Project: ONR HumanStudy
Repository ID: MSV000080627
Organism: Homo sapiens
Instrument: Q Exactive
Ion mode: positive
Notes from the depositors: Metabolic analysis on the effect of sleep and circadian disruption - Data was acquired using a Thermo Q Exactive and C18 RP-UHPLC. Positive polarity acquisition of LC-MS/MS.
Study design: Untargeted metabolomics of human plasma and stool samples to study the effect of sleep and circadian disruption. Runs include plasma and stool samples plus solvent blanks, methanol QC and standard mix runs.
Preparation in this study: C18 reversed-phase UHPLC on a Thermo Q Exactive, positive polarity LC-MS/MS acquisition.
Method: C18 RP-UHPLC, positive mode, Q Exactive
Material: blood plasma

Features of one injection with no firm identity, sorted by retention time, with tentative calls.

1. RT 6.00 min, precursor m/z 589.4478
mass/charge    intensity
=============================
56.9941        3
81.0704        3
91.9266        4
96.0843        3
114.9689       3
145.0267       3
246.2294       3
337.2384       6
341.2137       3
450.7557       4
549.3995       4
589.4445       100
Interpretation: Tentative composition C36H61O6+. A better scan would help confirm this.

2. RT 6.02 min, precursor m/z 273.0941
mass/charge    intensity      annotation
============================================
57.0705        2              C4H9+
87.0448        2              C4H7O2+
88.0764        2
122.0910       1
150.1045       5
273.0939       100            precursor
Interpretation: Tentative composition C10H18NaO7+. This ion alone may not settle the call. Confidence 0.75.

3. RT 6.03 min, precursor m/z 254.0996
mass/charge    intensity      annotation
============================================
87.0440        62             C4H7O2+
172.0968       100            C8H14NO3+
173.1003       12
186.1126       5              C9H16NO3+
194.0819       6              C10H12NO3+
254.0995       14             precursor
Interpretation: Tentatively 2-[acetyl(2-acetyloxyethyl)amino]ethyl acetate, CC(=O)OCCN(CCOC(C)=O)C(C)=O (C10H17NO5, [M+Na]+). Confidence 0.65.
Structure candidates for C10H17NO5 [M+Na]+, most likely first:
  2-[acetyl(2-acetyloxyethyl)amino]ethyl acetate, CC(=O)OCCN(CCOC(C)=O)C(C)=O (0.65)
  something else (0.35)
